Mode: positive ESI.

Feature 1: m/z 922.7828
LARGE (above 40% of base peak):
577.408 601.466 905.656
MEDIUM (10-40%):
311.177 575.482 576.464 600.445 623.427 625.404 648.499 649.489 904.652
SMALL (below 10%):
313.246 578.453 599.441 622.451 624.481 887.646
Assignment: Tentative composition C59H104NO6+. Some main peaks are unassigned, so the spectrum may be mixed. Retention time: 26.3 min.

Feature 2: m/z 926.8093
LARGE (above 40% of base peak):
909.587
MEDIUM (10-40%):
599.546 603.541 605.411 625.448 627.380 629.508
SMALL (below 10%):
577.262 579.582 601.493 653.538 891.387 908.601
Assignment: Tentative composition C59H108NO6+. This scan alone may not settle the call. Some main peaks are unassigned, so the spectrum may be mixed. Retention time: 25.0 min.

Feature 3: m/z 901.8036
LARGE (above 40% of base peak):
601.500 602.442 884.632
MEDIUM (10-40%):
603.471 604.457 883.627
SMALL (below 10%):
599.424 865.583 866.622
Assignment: Tentative composition C57H106NO6+. The selected precursor is its M+1 isotope peak. Retention time: 24.5 min.

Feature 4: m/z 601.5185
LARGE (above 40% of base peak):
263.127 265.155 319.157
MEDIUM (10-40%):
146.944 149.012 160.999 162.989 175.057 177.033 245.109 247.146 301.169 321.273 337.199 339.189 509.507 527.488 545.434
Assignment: Tentative composition C39H69O4+. Some main peaks are unassigned, so the spectrum may be mixed. Retention time: 25.7 min.

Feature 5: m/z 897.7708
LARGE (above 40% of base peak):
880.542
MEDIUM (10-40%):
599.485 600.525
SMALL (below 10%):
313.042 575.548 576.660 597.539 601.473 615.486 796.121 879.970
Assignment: Tentative composition C57H102NO6+. The selected precursor is its M+1 isotope peak. Retention time: 26.1 min.

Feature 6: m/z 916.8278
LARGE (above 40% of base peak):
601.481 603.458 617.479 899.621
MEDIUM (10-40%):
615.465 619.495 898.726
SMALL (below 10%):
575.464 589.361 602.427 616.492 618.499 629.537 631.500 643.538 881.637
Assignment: Tentative composition C58H110NO6+. This scan alone may not settle the call. Some main peaks are unassigned, so the spectrum may be mixed. Retention time: 24.9 min.

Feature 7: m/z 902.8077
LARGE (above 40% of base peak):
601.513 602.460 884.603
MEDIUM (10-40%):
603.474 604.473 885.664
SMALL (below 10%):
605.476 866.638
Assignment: Tentative composition C57H108NO6+. This scan alone may not settle the call. Some main peaks are unassigned, so the spectrum may be mixed. Retention time: 23.2 min.

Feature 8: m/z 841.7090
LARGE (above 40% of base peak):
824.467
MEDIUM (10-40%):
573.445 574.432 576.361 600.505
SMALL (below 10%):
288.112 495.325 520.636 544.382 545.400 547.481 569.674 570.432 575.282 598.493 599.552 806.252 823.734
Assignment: Tentative composition C53H94NO6+. The selected precursor is its M+1 isotope peak. Retention time: 20.5 min.

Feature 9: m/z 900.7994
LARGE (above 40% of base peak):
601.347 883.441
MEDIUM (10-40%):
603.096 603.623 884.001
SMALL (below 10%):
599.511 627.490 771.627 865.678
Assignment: Tentative composition C57H106NO6+. Some main peaks are unassigned, so the spectrum may be mixed. Retention time: 24.5 min.

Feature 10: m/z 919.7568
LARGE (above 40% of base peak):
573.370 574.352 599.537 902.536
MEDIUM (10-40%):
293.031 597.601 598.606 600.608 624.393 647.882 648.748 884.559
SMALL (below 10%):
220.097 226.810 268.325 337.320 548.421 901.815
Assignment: Tentative composition C59H100NO6+. The selected precursor is its M+1 isotope peak. Retention time: 21.0 min.

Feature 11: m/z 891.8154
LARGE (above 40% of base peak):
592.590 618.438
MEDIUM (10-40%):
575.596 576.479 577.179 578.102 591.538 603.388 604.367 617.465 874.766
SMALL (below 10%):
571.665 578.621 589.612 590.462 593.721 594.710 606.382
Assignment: Tentative composition C55H107N2O6+. Another ion of the same compound would help confirm this. Retention time: 24.6 min.

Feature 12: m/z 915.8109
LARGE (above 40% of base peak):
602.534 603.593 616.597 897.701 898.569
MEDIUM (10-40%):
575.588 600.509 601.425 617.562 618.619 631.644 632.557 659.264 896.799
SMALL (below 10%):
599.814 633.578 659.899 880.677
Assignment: Tentative composition C57H107N2O6+. Another ion of the same compound would help confirm this. Retention time: 26.0 min.
Annotated peaks: m/z 575.588 C38H75N2O+ | m/z 602.534 C35H72NO6+ | m/z 616.597 C41H78NO2+ | m/z 617.562 C39H73N2O3+ | m/z 618.619 C41H80NO2+ | m/z 632.557 C40H74NO4+

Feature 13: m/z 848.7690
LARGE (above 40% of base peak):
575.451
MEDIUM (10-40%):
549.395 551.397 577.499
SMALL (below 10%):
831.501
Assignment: Tentative composition C53H102NO6+. Some main peaks are unassigned, so the spectrum may be mixed. Retention time: 25.4 min.

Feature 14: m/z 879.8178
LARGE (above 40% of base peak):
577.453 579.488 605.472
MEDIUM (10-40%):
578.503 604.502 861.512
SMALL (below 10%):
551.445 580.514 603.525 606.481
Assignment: Tentative composition C55H108NO6+. The selected precursor is its M+1 isotope peak. Retention time: 25.4 min.

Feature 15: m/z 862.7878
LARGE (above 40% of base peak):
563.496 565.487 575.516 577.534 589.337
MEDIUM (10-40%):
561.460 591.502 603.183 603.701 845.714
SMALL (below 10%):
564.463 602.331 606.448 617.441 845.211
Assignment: Tentative composition C54H104NO6+. Retention time: 24.0 min.
Annotated peaks: m/z 564.463 C34H62NO5+ | m/z 565.487 C35H65O5+ | m/z 591.502 C37H67O5+

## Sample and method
Organism or sample type: Mus musculus
Mass spectrometer: LTQ-FT Thermo Scientific
Study design: Lipid droplets were isolated from hepatocytes of mice that were fed normal chow, fasted, or fed a high-fat diet. Lipidomic profiles of triacylglycerols and phospholipids were compared to see how nutritional stress changes the lipid droplet lipidome.
Treatment: fasted, normal chow diet
Method: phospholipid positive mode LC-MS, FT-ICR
Genotype: wild type
Material: hepatocyte lipid droplets
Dataset: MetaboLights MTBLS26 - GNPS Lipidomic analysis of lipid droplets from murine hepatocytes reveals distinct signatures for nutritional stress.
